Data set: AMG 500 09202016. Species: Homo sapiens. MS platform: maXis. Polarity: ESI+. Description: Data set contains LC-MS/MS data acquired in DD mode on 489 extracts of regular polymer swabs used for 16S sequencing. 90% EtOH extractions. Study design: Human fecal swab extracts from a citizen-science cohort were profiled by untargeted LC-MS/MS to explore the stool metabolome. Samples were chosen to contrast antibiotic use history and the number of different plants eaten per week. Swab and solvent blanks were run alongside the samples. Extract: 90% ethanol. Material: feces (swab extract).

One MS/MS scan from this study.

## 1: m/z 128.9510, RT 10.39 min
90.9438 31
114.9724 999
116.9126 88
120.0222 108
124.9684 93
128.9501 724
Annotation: Best ion formula, uncertain: C2H3Cl2O2+. Much of the strong signal is not assigned to this ion.
